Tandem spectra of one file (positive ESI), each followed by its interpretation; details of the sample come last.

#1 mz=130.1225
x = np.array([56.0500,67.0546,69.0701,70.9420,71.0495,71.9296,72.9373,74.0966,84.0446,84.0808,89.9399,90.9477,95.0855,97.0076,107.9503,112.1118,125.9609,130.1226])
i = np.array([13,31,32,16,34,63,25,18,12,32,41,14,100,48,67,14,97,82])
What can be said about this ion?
Likely formula C7H15NO ([M+H]+, ion C7H16NO+). RT 68 s.

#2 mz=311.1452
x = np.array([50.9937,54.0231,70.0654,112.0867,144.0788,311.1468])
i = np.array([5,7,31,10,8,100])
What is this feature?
Fragments with one fitting formula: 112.0867 C5H10N3+, 70.0654 C4H8N+. No confident formula. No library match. RT 70 s.

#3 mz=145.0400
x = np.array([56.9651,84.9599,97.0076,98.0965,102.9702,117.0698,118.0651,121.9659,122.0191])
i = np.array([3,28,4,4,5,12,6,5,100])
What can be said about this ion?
No confident formula. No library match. RT 71 s.

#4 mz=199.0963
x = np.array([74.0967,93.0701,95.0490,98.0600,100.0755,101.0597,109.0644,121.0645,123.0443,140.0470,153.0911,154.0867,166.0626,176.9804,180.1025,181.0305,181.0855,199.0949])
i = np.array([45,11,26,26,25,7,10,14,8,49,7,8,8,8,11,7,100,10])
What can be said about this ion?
Likely formula C10H14O4 ([M+H]+, ion C10H15O4+). Class: Phenols. This scan alone may not settle the call. RT 77 s.
Assigned peaks: 93.0701 C7H9+; 95.0490 C6H7O+; 101.0597 C5H9O2+ (C5H6O2 lost); 109.0644 C7H9O+ (C3H6O3 lost); 121.0645 C8H9O+ (C2H6O3 lost); 123.0443 C7H7O2+ (C3H8O2 lost); 140.0470 C7H8O3+•; 153.0911 C9H13O2+ (CH2O2 lost); 181.0855 C10H13O3+ (H2O lost); 199.0949 C10H15O4+ (precursor)

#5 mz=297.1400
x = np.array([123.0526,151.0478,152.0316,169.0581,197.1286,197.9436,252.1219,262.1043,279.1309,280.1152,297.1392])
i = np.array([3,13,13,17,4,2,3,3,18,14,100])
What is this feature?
Neutral losses: H2O to 279.1309, H2O + NH3 to 262.1043. No confident formula. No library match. RT 82 s.

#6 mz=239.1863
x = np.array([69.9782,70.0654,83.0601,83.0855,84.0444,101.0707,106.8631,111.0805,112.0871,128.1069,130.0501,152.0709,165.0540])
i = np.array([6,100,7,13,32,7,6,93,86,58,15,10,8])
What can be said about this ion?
Likely formula C12H22N4O ([M+H]+, ion C12H23N4O+). RT 88 s.
Assigned peaks: 70.0654 C4H8N+; 83.0601 C4H7N2+; 83.0855 C6H11+; 84.0444 C4H6NO+; 101.0707 C4H9N2O+; 111.0805 C7H11O+; 112.0871 C5H10N3+; 128.1069 C7H14NO+

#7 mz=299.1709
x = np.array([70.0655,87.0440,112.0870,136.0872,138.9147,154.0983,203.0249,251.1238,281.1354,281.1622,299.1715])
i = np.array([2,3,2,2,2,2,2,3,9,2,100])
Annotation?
Fragments with one fitting formula: 136.0872 C7H10N3+, 112.0870 C5H10N3+, 87.0440 C4H7O2+, 70.0655 C4H8N+. No confident formula. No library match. RT 112 s.

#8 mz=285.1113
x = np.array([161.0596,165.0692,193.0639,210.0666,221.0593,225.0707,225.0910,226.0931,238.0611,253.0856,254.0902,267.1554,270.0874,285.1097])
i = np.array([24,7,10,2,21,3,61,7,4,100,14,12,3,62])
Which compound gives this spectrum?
Neutral losses: CH4O to 253.0856, C2H4O2 to 225.0910. Ranked ion formulas (unconfirmed): C17H17O4+ (score 0.89, explains 59%). Top candidate: [M+H]+ of C17H16O4. If C17H17O4+: peaks explained: 253.0856 C16H13O3+, 225.0910 C15H13O2+, 221.0593 C15H9O2+, 193.0639 C14H9O+, 165.0692 C13H9+, 161.0596 C10H9O2+. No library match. RT 118 s.

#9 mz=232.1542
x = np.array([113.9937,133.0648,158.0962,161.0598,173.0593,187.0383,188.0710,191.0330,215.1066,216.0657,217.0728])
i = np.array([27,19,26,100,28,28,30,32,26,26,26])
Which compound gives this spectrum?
Best ion formula, uncertain: C11H22NO4+. This scan alone may not settle the call. RT 129 s.

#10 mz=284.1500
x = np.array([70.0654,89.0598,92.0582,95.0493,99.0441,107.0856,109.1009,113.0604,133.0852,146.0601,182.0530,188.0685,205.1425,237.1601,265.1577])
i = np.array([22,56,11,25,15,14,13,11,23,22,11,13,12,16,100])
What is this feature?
Fragments with one fitting formula: 109.1009 C8H13+, 107.0856 C8H11+, 99.0441 C5H7O2+, 95.0493 C6H7O+, 89.0598 C4H9O2+, 70.0654 C4H8N+. No confident formula. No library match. RT 134 s.

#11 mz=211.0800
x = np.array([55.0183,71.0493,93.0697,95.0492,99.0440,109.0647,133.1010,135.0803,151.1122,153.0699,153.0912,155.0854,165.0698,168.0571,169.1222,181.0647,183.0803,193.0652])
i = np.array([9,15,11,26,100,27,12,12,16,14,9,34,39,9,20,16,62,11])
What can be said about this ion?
Fragments with one fitting formula: 153.0912 C9H13O2+, 151.1122 C10H15O+, 135.0803 C9H11O+, 133.1010 C10H13+, 109.0647 C7H9O+, 99.0440 C5H7O2+, 95.0492 C6H7O+, 93.0697 C7H9+, 71.0493 C4H7O+, 55.0183 C3H3O+. No confident formula. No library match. RT 138 s.

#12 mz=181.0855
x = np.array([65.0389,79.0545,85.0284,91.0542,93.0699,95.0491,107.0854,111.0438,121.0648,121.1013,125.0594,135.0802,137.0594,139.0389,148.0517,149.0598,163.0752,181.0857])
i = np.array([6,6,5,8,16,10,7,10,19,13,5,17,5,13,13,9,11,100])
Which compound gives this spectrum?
Ion formula C10H13O3+; adduct and structure open. This scan alone may not settle the call. RT 147 s.
Assigned peaks: 65.0389 C5H5+; 79.0545 C6H7+; 85.0284 C4H5O2+ (C6H8O lost); 91.0542 C7H7+ (C3H6O3 lost); 93.0699 C7H9+ (C3H4O3 lost); 95.0491 C6H7O+ (C4H6O2 lost); 107.0854 C8H11+ (C2H2O3 lost); 111.0438 C6H7O2+ (C4H6O lost); 121.0648 C8H9O+ (C2H4O2 lost); 125.0594 C7H9O2+ (C3H4O lost); 135.0802 C9H11O+ (CH2O2 lost); 137.0594 C8H9O2+ (C2H4O lost); 139.0389 C7H7O3+ (C3H6 lost); 148.0517 C9H8O2+•; 149.0598 C9H9O2+ (CH4O lost); 163.0752 C10H11O2+ (H2O lost); 181.0857 C10H13O3+ (precursor)

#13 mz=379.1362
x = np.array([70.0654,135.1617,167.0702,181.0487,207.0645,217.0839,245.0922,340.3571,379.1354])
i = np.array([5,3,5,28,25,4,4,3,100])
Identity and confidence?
Neutral losses: C6H10O5 to 217.0839. Fragments with one fitting formula: 70.0654 C4H8N+. No confident formula. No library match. RT 148 s.

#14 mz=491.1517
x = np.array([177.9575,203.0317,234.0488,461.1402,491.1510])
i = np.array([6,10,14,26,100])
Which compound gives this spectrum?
Likely formula C22H28O11 ([M+Na]+, ion C22H28NaO11+). RT 149 s.
Possible structures for C22H28O11 [M+Na]+ (probability): 0.20 COc1cc(C(O)C(CO)Oc2c(OC)cc(C(=O)C(O)CO)cc2OC)cc(OC)c1O (in silico); 0.80 other
Assigned peaks: 203.0317 C9H8NaO4+; 234.0488 C10H11NaO5+•; 461.1402 C21H26NaO10+ (CH2O lost); 491.1510 C22H28NaO11+ (precursor)

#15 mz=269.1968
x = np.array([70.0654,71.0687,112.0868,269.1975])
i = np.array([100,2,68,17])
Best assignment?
Best ion formula, uncertain: C13H25N4O2+. RT 153 s.
Assigned peaks: 70.0654 C4H8N+; 112.0868 C5H10N3+; 269.1975 C13H25N4O2+ (precursor)

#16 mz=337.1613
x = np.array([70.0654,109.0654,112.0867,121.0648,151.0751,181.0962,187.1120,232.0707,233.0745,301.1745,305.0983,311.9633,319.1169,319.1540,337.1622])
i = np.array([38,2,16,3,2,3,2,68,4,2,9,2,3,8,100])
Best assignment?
Ranked ion formulas (unconfirmed): C14H21N6O4+ (score 0.80, explains 68%). Top candidate: [M+H]+ of C14H20N6O4. If C14H21N6O4+: main product ions: 232.0707 C11H10N3O3+, 112.0867 C5H10N3+, 70.0654 C4H8N+. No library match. RT 166 s.

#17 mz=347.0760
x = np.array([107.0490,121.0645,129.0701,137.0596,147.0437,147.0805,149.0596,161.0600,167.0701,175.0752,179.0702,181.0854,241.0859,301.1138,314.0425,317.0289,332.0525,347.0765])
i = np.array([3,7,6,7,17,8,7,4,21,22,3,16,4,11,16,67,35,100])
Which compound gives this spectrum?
Ranked ion formulas (unconfirmed): C17H15O8+ (score 0.89, explains 92%); C18H19O3S2+ (score 0.09, explains 92%). If C17H15O8+: peaks explained: 317.0289 C15H9O8+, 241.0859 C15H13O3+, 179.0702 C10H11O3+, 175.0752 C11H11O2+, 167.0701 C9H11O3+, 161.0600 C10H9O2+, 149.0596 C9H9O2+, 147.0805 C10H11O+, 147.0437 C9H7O2+, 137.0596 C8H9O2+, 129.0701 C10H9+, 121.0645 C8H9O+, 107.0490 C7H7O+. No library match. RT 185 s.

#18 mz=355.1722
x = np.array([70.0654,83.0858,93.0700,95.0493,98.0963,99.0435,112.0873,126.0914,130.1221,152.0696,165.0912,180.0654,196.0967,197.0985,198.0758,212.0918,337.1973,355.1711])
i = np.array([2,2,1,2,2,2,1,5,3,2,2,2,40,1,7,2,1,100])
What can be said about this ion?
Fragments with one fitting formula: 126.0914 C7H12NO+, 98.0963 C6H12N+, 95.0493 C6H7O+. No confident formula. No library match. RT 186 s.

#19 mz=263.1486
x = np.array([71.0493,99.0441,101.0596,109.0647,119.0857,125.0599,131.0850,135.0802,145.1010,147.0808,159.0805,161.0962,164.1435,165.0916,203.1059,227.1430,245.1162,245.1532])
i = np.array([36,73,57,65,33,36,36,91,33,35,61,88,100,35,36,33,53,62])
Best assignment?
Fragments with one fitting formula: 164.1435 C11H18N+, 101.0596 C5H9O2+, 99.0441 C5H7O2+, 71.0493 C4H7O+. No confident formula. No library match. RT 188 s.

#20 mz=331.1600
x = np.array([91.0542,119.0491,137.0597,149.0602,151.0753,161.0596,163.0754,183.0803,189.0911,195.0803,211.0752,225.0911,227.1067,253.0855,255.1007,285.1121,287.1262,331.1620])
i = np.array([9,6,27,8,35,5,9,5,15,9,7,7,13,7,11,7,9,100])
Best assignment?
Likely calcium adduct ion: CaC15H31O3S+. RT 197 s.

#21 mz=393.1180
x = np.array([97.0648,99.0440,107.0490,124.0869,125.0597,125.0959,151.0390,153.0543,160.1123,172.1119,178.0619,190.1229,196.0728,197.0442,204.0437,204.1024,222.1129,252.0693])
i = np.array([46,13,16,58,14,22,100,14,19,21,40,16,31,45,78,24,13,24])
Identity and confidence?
Ion formula C19H21O9+; adduct and structure open. This scan alone may not settle the call. RT 201 s.
Possible structures for C19H20O9 [M+H]+ (probability): 0.15 COc1cc(C(=O)C(CO)Oc2c(OC)cc(C(=O)O)cc2OC)ccc1O (in silico); 0.85 other
Assigned peaks: 97.0648 C6H9O+; 99.0440 C5H7O2+; 107.0490 C7H7O+; 125.0597 C7H9O2+; 125.0959 C8H13O+; 151.0390 C8H7O3+; 153.0543 C8H9O3+; 178.0619 C10H10O3+•; 196.0728 C10H12O4+•; 197.0442 C9H9O5+

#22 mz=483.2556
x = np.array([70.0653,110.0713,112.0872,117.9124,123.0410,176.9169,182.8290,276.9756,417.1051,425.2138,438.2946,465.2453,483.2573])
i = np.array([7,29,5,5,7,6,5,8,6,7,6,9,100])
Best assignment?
Neutral losses: H2O to 465.2453. Fragments with one fitting formula: 112.0872 C5H10N3+, 110.0713 C5H8N3+, 70.0653 C4H8N+. Ranked ion formulas (unconfirmed): C21H35N6O7+ (score 0.26, explains 56%). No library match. RT 205 s.

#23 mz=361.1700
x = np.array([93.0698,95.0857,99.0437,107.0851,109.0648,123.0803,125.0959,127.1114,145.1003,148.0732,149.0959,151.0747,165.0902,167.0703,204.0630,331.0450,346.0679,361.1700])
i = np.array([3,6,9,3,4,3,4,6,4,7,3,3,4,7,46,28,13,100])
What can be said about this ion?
Fragments with one fitting formula: 149.0959 C10H13O+, 127.1114 C8H15O+, 125.0959 C8H13O+, 123.0803 C8H11O+, 109.0648 C7H9O+, 107.0851 C8H11+, 99.0437 C5H7O2+, 95.0857 C7H11+, 93.0698 C7H9+. No confident formula. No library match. RT 207 s.

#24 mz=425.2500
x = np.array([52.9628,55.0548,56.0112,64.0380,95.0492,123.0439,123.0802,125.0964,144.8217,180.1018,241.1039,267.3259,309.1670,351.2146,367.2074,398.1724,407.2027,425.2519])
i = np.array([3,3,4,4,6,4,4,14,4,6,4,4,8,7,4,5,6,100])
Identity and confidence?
Fragments with one fitting formula: 125.0964 C8H13O+, 123.0802 C8H11O+, 123.0439 C7H7O2+, 95.0492 C6H7O+, 55.0548 C4H7+. Ranked ion formulas (unconfirmed): C21H38NaO7+ (score 0.13, explains 51%). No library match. RT 209 s.

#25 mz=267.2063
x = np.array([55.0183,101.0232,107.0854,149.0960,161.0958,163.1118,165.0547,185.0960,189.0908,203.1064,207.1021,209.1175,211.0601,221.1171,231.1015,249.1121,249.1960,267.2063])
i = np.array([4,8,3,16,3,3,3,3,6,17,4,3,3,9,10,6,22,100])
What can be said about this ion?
Best ion formula, uncertain: C15H27N2O2+. RT 214 s.

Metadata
Organism: Homo sapiens
Mass spectrometer: Q Exactive
Preparation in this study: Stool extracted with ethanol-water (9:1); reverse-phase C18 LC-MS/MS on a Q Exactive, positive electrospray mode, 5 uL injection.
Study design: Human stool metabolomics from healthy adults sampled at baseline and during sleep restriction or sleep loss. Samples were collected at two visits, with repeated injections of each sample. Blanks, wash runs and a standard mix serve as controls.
This injection: treatment: sleep restriction/sleep loss; time: visit 2; extract: ethanol-water (9:1); material: stool; method: C18 reverse phase, positive mode, Q Exactive
Project: ONR Primary - Stool
